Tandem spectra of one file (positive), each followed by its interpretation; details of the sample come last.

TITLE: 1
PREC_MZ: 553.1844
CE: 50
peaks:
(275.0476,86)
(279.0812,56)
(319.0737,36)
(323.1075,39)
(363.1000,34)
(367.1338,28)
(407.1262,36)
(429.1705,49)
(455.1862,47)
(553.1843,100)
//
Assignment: Losses from the precursor: C6H10O4 to 407.1262. Ranked ion formulas (unconfirmed): C31H30NaO8+, score 0.26.

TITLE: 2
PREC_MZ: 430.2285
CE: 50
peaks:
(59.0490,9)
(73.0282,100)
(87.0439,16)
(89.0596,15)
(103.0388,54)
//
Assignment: Ion C17H36NO11+, likely [M+NH4]+ of C17H32O11; structure open. (p = 0.71).
Possible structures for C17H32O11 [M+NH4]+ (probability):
- COC(=O)COCCOCCOCCOCCOCCOCCOCC(=O)O 0.24
- O=COCCOCCOCCOCCOCCOCCOCCOCC(=O)O (in silico) 0.04
- something else 0.72
Peak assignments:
- 59.0490 C3H7O+
- 73.0282 C3H5O2+
- 87.0439 C4H7O2+
- 89.0596 C4H9O2+
- 103.0388 C4H7O3+

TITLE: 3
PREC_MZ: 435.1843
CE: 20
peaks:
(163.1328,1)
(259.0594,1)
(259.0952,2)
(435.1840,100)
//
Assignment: Ion formula C17H32NaO11+; adduct and structure open. This ion alone may not settle the call.

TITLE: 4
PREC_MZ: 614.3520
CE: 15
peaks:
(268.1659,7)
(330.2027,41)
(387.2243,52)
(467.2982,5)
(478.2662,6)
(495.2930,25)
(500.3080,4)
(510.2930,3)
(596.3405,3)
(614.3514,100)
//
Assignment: Ion C27H48N7O9+, likely [M+H]+ of C27H47N7O9; structure open. A better scan would help confirm this. (p = 0.91).
Peak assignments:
- 268.1659 C13H22N3O3+
- 330.2027 C15H28N3O5+
- 387.2243 C17H31N4O6+
- 478.2662 C23H36N5O6+
- 495.2930 C23H39N6O6+
- 500.3080 C23H42N5O7+
- 510.2930 C24H40N5O7+
- 596.3405 C27H46N7O8+ (H2O lost)
- 614.3514 precursor

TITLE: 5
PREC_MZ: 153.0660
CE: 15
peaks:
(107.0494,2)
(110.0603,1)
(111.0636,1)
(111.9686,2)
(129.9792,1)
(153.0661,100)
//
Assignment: Ion C7H9N2O2+, likely [M+H]+ of C7H8N2O2; structure open.

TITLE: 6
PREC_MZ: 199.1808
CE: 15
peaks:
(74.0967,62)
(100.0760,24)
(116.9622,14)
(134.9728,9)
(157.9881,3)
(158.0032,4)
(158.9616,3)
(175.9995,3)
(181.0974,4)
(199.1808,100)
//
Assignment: Ion C11H23N2O+, likely [M+H]+ of C11H22N2O; structure open. Likely class: Organic carbonic acids and derivatives. (p = 0.90).
Possible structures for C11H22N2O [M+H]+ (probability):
- 3-cyclohexyl-1,1-diethylurea, CCN(CC)C(=O)NC1CCCCC1 0.42
- 3-(cyclopentylmethyl)-1,1-diethylurea, CCN(CC)C(=O)NCC1CCCC1 0.06
- something else 0.52
Peak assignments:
- 74.0967 C4H12N+
- 100.0760 C5H10NO+ (C6H13N lost)
- 199.1808 precursor

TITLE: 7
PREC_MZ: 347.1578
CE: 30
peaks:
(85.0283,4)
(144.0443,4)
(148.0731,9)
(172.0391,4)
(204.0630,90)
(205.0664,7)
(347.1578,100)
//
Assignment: Tentative composition C16H24N2NaO5+. (p = 0.59).
Peak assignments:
- 85.0283 C4H5O2+
- 144.0443 C9H6NO+
- 148.0731 C7H11NNaO+
- 172.0391 C10H6NO2+
- 204.0630 C9H11NNaO3+
- 347.1578 precursor

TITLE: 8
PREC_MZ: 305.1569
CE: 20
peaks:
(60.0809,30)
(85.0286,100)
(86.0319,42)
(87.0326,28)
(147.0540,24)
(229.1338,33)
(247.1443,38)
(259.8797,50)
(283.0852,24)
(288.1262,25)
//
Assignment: Tentative composition C12H26NaO7+. This ion alone may not settle the call. Much of the strong signal is not assigned to this ion.

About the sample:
Organism listed for the study: Homo sapiens
Data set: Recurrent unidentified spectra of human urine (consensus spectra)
